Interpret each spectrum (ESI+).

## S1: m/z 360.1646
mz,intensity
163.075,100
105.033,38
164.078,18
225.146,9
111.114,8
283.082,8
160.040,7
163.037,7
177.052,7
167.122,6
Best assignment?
C16H26NO8+; most likely C16H22O8 as [M+NH4]+. No structure assigned. This scan alone may not settle the call. Confidence 0.79. Elutes at 2.4 min.

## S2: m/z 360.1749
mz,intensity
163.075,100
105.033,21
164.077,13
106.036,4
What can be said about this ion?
Likely Di(propylene glycol) dibenzoate, CC(COCC(C)OC(=O)c1ccccc1)OC(=O)c1ccccc1 or a close isomer (C20H22O5, [M+NH4]+). Class: Benzene and substituted derivatives. Confidence 0.83. Elutes at 9.7 min.
Structure candidates for C20H22O5 [M+NH4]+, most likely first: 34% Di(propylene glycol) dibenzoate, CC(COCC(C)OC(=O)c1ccccc1)OC(=O)c1ccccc1; 14% 2-(2-benzoyloxypropoxy)propyl benzoate, CC(COC(=O)c1ccccc1)OCC(C)OC(=O)c1ccccc1; 6% 2-(1-benzoyloxypropan-2-yloxy)propyl benzoate, CC(COC(=O)c1ccccc1)OC(C)COC(=O)c1ccccc1; 4% 3-(3-benzoyloxypropoxy)propyl benzoate, O=C(OCCCOCCCOC(=O)c1ccccc1)c1ccccc1; 42% other

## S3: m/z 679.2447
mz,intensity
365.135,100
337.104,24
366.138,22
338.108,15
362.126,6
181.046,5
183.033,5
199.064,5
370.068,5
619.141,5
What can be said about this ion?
Tentative composition C35H35N8O5S+. Confidence 0.57. Elutes at 2.4 min.
Structure candidates for C35H34N8O5S [M+H]+, most likely first: 20% [C-]#[N+]C(=Cc1cc2c(s1)-c1ccc(N(C)CCOC(=O)NCc3ccc(COc4nc(N)nc5nc[nH]c45)cc3)cc1C2(C)C)C(=O)OC; 12% COC(=O)C(C#N)=Cc1cc2c(s1)-c1ccc(N(C)CCOC(=O)NCc3ccc(COc4nc(N)nc5nc[nH]c45)cc3)cc1C2(C)C; 68% other

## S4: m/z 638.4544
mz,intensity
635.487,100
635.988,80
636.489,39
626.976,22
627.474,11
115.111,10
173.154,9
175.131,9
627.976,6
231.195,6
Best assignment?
Tentative composition C34H65NNaO8+. This ion alone may not settle the call. Much of the strong signal is not assigned to this ion. Elutes at 9.1 min.

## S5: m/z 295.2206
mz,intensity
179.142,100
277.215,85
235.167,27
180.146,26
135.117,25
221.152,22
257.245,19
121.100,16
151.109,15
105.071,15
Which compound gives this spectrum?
Tentative composition C16H32NaO3+. This scan alone may not settle the call. Confidence 0.77. Elutes at 6.0 min.

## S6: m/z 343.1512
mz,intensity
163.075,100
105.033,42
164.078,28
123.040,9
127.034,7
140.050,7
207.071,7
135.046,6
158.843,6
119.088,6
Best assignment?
Fragments: 163.075 C10H11O2+, 105.033 C7H5O+. [M+H]+ of C20H22O5; best candidate, uncertain: Di(propylene glycol) dibenzoate, CC(COCC(C)OC(=O)c1ccccc1)OC(=O)c1ccccc1. Confidence 0.59. Elutes at 2.1 min.
Structure candidates for C20H22O5 [M+H]+, most likely first: 59% Di(propylene glycol) dibenzoate, CC(COCC(C)OC(=O)c1ccccc1)OC(=O)c1ccccc1; 8% 2-(2-benzoyloxypropoxy)propyl benzoate, CC(COC(=O)c1ccccc1)OCC(C)OC(=O)c1ccccc1; 6% 3-(3-benzoyloxypropoxy)propyl benzoate, O=C(OCCCOCCCOC(=O)c1ccccc1)c1ccccc1; 27% other

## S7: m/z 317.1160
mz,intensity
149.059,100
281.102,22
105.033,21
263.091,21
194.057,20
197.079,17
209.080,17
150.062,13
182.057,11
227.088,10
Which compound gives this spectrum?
Tentative composition C15H22ClO5+. The call may need more than this one scan. Confidence 0.56. Elutes at 2.2 min.

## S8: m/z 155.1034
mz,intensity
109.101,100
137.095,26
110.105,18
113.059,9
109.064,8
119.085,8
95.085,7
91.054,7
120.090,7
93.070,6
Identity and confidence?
Tentative composition C7H16NaO2+. This scan alone may not settle the call. Elutes at 4.2 min.

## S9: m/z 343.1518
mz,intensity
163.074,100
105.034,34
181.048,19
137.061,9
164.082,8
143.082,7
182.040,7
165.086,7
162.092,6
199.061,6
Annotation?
[M+H]+ of C20H22O5; best candidate, uncertain: Di(propylene glycol) dibenzoate, CC(COCC(C)OC(=O)c1ccccc1)OC(=O)c1ccccc1. Confidence 0.54. Elutes at 2.6 min.
Structure candidates for C20H22O5 [M+H]+, most likely first: 54% Di(propylene glycol) dibenzoate, CC(COCC(C)OC(=O)c1ccccc1)OC(=O)c1ccccc1; 7% 3-(3-benzoyloxypropoxy)propyl benzoate, O=C(OCCCOCCCOC(=O)c1ccccc1)c1ccccc1; 7% 2-(2-benzoyloxypropoxy)propyl benzoate, CC(COC(=O)c1ccccc1)OCC(C)OC(=O)c1ccccc1; 32% other

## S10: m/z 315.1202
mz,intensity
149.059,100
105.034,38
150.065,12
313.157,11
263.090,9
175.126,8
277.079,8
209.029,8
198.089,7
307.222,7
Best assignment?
Peaks explained: 263.090 C14H15O5+, 149.059 C9H9O2+, 105.034 C7H5O+. Likely Diethylene glycol dibenzoate, O=C(OCCOCCOC(=O)c1ccccc1)c1ccccc1 (C18H18O5, [M+H]+). Confidence 0.80. Elutes at 2.1 min.
Structure candidates for C18H18O5 [M+H]+, most likely first: 80% Diethylene glycol dibenzoate, O=C(OCCOCCOC(=O)c1ccccc1)c1ccccc1; 20% other

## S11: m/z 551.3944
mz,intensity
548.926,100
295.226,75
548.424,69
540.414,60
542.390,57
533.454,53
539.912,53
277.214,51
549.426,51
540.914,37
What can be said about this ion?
Tentative composition C30H56NaO7+. This ion alone may not settle the call. Elutes at 8.5 min.

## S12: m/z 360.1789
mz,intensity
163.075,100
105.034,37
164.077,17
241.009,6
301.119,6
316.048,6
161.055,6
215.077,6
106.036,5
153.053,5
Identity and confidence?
Fragments: 163.075 C10H11O2+, 105.034 C7H5O+. Likely Di(propylene glycol) dibenzoate, CC(COCC(C)OC(=O)c1ccccc1)OC(=O)c1ccccc1 or a close isomer (C20H22O5, [M+NH4]+). Confidence 0.80. Elutes at 1.9 min.
Structure candidates for C20H22O5 [M+NH4]+, most likely first: 30% Di(propylene glycol) dibenzoate, CC(COCC(C)OC(=O)c1ccccc1)OC(=O)c1ccccc1; 14% 2-(2-benzoyloxypropoxy)propyl benzoate, CC(COC(=O)c1ccccc1)OCC(C)OC(=O)c1ccccc1; 6% 2-(1-benzoyloxypropan-2-yloxy)propyl benzoate, CC(COC(=O)c1ccccc1)OC(C)COC(=O)c1ccccc1; 4% 3-(3-benzoyloxypropoxy)propyl benzoate, O=C(OCCCOCCCOC(=O)c1ccccc1)c1ccccc1; 46% other

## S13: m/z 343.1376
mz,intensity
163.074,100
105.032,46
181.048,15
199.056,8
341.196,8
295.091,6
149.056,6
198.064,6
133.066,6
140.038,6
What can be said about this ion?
Tentative composition C17H19N4O4+. This scan alone may not settle the call. Confidence 0.69. Elutes at 2.5 min.

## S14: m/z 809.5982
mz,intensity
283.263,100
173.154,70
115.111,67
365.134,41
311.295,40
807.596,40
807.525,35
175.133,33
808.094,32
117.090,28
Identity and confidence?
Tentatively the lipid PS 36:0 (C42H82NO10P, [M+NH4]+). This scan alone may not settle the call. Confidence 0.52. Elutes at 9.3 min.

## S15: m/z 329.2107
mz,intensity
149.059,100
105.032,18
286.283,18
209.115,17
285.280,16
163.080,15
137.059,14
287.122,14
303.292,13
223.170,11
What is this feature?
Peaks explained: 149.059 C9H9O2+, 105.032 C7H5O+. Tentative composition C21H29O3+. Confidence 0.57. Elutes at 2.8 min.

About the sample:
Organism: Homo sapiens
Instrument: maXis
Preparation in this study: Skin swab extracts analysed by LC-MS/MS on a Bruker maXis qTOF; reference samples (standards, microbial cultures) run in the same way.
Sample metadata: material: skin swab
Study: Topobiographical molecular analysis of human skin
